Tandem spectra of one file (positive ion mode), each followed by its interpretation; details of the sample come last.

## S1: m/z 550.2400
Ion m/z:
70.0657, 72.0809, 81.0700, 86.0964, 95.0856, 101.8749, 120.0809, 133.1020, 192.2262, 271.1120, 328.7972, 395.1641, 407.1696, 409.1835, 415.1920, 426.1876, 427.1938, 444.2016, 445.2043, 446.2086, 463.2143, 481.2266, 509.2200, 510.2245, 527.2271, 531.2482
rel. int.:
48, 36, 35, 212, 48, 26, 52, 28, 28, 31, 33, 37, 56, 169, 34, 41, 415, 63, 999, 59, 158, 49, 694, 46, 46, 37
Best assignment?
By mass alone: 120.0809 C8H10N+, 86.0964 C5H12N+. Often a marker: 86.0964 (leucine or isoleucine immonium); isomers are possible. Elutes at 4.7 min.

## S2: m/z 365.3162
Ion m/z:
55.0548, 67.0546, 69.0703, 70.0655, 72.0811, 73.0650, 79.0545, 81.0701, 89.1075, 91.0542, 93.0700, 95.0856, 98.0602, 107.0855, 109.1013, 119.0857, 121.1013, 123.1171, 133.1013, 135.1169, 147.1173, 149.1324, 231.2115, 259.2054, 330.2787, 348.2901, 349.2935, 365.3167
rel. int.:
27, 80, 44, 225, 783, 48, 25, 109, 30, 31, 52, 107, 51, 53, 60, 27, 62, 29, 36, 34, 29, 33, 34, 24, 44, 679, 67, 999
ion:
-, C5H7+, C5H9+, C4H8N+, C4H10N+, C4H9O+, -, C6H9+, -, -, C7H9+, C7H11+, C5H8NO+, C8H11+, C8H13+, -, C9H13+, -, C10H13+, C10H15+, -, C11H17+, C17H27+, -, C22H36NO+ (H2O + NH3 lost), C22H38NO2+ (NH3 lost), -, C22H41N2O2+ (precursor)
Annotation?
A weak lead: FA 18:3;O amide of putrescine, C22H40N2O2, [M+H]+. Estimated probability 0.85. Elutes at 4.5 min.

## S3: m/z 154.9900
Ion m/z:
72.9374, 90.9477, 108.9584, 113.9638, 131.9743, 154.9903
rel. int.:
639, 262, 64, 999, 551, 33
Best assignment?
Reads as inorganic or metal-containing ion. Estimated probability 0.80. Elutes at 4.6 min.

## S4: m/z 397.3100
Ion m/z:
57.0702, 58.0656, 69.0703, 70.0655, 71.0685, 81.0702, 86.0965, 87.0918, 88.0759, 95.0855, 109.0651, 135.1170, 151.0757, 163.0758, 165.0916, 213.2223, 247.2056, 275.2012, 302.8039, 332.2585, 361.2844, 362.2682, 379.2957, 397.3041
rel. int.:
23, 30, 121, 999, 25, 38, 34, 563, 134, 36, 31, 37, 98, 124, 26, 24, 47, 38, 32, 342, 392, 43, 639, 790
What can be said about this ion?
By mass alone: 88.0759 C4H10NO+, 87.0918 C4H11N2+, 70.0655 C4H8N+, 69.0703 C5H9+. Often a marker: 70.0655 (proline immonium); isomers are possible. Elutes at 4.7 min.

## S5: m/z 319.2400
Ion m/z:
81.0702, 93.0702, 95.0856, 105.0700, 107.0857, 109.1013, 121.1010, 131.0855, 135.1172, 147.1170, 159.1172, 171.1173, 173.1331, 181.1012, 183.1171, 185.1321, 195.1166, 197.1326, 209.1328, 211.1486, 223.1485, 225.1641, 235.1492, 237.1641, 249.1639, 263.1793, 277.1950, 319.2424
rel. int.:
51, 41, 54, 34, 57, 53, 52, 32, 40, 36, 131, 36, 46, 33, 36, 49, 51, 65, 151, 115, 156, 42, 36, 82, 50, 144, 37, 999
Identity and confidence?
By mass alone: 173.1331 C13H17+, 171.1173 C13H15+, 159.1172 C12H15+, 147.1170 C11H15+, 135.1172 C10H15+, 131.0855 C10H11+, 121.1010 C9H13+, 109.1013 C8H13+, 107.0857 C8H11+, 105.0700 C8H9+, 95.0856 C7H11+, 93.0702 C7H9+, 81.0702 C6H9+. Elutes at 4.5 min.

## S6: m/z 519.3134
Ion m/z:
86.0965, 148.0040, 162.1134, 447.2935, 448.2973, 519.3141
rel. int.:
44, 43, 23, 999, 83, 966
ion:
-, -, -, C21H44NaO8+ (C3H4O2 lost), -, C24H48NaO10+ (precursor)
Annotation?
[M+Na]+ of C24H48O10; best candidate, uncertain: CCCCCCCOCCOCCOCCOCCOCCOCCOCCOCCC(=O)O. Estimated probability 0.63. Elutes at 4.6 min.
Structure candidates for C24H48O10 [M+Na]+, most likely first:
- 63% CCCCCCCOCCOCCOCCOCCOCCOCCOCCOCCC(=O)O
- 37% not listed

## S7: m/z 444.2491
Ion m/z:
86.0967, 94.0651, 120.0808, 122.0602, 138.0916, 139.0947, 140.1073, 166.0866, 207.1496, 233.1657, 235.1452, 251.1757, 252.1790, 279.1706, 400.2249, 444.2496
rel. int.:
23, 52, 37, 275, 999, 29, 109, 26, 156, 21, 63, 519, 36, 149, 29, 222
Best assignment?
Candidate ion formulas, none certain: C24H34N3O5+ (93% of fragment height). Top candidate: [M+H]+ of C24H33N3O5. Under C24H34N3O5+: fragment formulas: 279.1706 C15H23N2O3+, 251.1757 C14H23N2O2+, 235.1452 C13H19N2O2+, 207.1496 C12H19N2O+, 140.1073 C8H14NO+, 138.0916 C8H12NO+, 122.0602 C7H8NO+, 94.0651 C6H8N+. Elutes at 4.7 min.

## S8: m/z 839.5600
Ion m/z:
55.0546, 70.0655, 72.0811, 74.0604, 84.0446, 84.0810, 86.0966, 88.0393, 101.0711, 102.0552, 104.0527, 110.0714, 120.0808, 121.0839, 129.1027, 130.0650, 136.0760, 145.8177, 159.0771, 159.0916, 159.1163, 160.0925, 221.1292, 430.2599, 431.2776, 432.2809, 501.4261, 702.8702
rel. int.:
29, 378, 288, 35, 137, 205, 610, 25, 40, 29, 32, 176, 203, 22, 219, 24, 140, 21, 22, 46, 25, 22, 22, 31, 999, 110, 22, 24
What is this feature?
By mass alone: 136.0760 C8H10NO+, 129.1027 C6H13N2O+, 120.0808 C8H10N+, 110.0714 C5H8N3+, 86.0966 C5H12N+, 84.0810 C5H10N+, 84.0446 C4H6NO+, 72.0811 C4H10N+, 70.0655 C4H8N+. Often a marker: 120.0808 (phenylalanine immonium), 110.0714 (histidine immonium), 86.0966 (leucine or isoleucine immonium); isomers are possible. Elutes at 4.6 min.

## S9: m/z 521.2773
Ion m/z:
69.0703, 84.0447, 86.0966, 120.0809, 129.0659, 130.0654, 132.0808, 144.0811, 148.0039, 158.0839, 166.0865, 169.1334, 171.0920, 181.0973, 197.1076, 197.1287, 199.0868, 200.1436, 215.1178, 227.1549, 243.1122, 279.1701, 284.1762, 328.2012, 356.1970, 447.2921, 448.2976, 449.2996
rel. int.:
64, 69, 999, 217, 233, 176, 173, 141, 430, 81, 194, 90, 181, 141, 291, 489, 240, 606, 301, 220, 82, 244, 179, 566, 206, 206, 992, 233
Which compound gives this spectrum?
By mass alone: 171.0920 C11H11N2+, 144.0811 C10H10N+, 132.0808 C9H10N+, 130.0654 C9H8N+, 129.0659 C5H9N2O2+, 120.0809 C8H10N+, 86.0966 C5H12N+, 84.0447 C4H6NO+, 69.0703 C5H9+. Often a marker: 130.0654 (indole methylene), 120.0809 (phenylalanine immonium), 86.0966 (leucine or isoleucine immonium); isomers are possible. Elutes at 4.6 min.

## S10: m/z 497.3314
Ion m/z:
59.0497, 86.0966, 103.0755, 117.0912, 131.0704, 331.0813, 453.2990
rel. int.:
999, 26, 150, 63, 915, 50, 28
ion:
C3H7O+, -, C5H11O2+, C6H13O2+, C6H11O3+, -, -
Which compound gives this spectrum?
Ion C24H49O10+, likely [M+H]+ of C24H48O10; structure open. Estimated probability 0.83. Elutes at 4.6 min.
Structure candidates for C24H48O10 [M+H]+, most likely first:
- 18% CC(O)COC(C)COC(C)COC(C)COC(C)COC(C)COC(C)COC(C)C(=O)O (in silico)
- 5% CC(O)COC(C)COC(C)COC(C)C(=O)OC(C)COC(C)COC(C)COC(C)CO
- 4% CC(O)COC(C)COC(C)COC(C)COC(C)COC(C)COC(C)COCCC(=O)O
- 73% not listed

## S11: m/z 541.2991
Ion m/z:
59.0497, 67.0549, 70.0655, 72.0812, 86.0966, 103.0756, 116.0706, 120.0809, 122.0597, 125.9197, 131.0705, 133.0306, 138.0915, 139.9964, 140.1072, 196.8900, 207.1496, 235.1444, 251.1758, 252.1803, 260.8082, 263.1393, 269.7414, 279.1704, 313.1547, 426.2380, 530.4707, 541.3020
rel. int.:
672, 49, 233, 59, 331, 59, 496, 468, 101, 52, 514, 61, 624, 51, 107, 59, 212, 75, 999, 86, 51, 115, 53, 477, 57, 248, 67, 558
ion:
C3H7O+, C5H7+, C4H8N+, C4H10N+, C5H12N+, C5H11O2+, C5H10NO2+, C8H10N+, C7H8NO+, -, C6H11O3+, -, C8H12NO+, -, C8H14NO+, -, C12H19N2O+, C13H19N2O2+, C14H23N2O2+, -, -, C14H19N2O3+, -, C15H23N2O3+, C18H21N2O3+, C24H32N3O4+, -, C29H41N4O6+ (precursor)
Identity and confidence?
Ion C29H41N4O6+, likely [M+H]+ of C29H40N4O6; structure open. Estimated probability 0.73. Elutes at 4.6 min.

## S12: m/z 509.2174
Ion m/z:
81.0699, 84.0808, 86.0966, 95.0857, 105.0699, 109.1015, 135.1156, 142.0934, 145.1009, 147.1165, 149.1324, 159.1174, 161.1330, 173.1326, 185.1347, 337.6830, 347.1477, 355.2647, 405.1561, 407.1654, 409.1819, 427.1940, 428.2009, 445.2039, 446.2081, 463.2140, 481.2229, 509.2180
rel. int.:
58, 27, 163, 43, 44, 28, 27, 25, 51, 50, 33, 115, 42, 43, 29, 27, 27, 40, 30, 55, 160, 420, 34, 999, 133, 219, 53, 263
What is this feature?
Neutral losses: CH2O2 to 463.2140. By mass alone: 159.1174 C12H15+, 145.1009 C11H13+, 86.0966 C5H12N+, 81.0699 C6H9+. Often a marker: 86.0966 (leucine or isoleucine immonium); isomers are possible. Elutes at 4.6 min.

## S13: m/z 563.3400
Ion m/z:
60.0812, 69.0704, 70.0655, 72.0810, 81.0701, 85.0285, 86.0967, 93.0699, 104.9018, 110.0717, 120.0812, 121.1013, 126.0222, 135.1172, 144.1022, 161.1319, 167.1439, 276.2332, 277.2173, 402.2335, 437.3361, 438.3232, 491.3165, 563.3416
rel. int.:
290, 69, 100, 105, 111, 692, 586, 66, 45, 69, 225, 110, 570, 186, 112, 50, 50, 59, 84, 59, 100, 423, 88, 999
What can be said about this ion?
By mass alone: 167.1439 C11H19O+, 144.1022 C7H14NO2+, 135.1172 C10H15+, 121.1013 C9H13+, 120.0812 C8H10N+, 93.0699 C7H9+, 86.0967 C5H12N+, 85.0285 C4H5O2+, 81.0701 C6H9+, 72.0810 C4H10N+, 70.0655 C4H8N+, 69.0704 C5H9+, 60.0812 C3H10N+. Often a marker: 120.0812 (phenylalanine immonium), 86.0967 (leucine or isoleucine immonium), 85.0285 (the acylcarnitine marker); isomers are possible. Elutes at 4.6 min.

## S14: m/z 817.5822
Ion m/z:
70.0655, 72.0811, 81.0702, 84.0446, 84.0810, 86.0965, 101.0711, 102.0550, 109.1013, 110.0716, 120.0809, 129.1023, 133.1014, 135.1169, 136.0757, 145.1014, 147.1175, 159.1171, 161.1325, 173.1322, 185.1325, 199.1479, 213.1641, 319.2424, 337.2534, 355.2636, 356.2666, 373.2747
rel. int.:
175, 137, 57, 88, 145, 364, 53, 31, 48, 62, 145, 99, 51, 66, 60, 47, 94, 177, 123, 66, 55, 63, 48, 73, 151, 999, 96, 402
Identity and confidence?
By mass alone: 173.1322 C13H17+, 161.1325 C12H17+, 159.1171 C12H15+, 147.1175 C11H15+, 136.0757 C8H10NO+, 135.1169 C10H15+, 133.1014 C10H13+, 129.1023 C6H13N2O+, 120.0809 C8H10N+, 110.0716 C5H8N3+, 101.0711 C4H9N2O+, 86.0965 C5H12N+, 84.0810 C5H10N+, 84.0446 C4H6NO+, 81.0702 C6H9+, 72.0811 C4H10N+, 70.0655 C4H8N+. Often a marker: 86.0965 (leucine or isoleucine immonium), 70.0655 (proline immonium); isomers are possible. Elutes at 4.5 min.

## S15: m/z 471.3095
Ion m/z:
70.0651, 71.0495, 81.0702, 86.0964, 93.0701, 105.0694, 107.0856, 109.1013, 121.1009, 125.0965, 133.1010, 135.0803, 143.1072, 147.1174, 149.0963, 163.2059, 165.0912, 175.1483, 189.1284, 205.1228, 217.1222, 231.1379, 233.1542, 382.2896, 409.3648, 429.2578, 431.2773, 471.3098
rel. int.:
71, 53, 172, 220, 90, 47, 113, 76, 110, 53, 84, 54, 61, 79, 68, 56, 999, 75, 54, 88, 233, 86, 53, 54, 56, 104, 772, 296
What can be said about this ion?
By mass alone: 149.0963 C10H13O+, 147.1174 C11H15+, 143.1072 C8H15O2+, 133.1010 C10H13+, 125.0965 C8H13O+, 121.1009 C9H13+, 109.1013 C8H13+, 107.0856 C8H11+, 93.0701 C7H9+, 86.0964 C5H12N+, 81.0702 C6H9+, 71.0495 C4H7O+, 70.0651 C4H8N+. Often a marker: 86.0964 (leucine or isoleucine immonium); isomers are possible. Elutes at 4.6 min.

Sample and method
Organism or sample type: Mus musculus
Mass spectrometer: Q Exactive
Preparation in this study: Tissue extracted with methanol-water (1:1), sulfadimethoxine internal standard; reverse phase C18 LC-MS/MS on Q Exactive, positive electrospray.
Extract: methanol-water (1:1)
Material: colon
Method: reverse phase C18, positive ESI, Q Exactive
Dataset: ABX 3D Mouse Plates 1-16
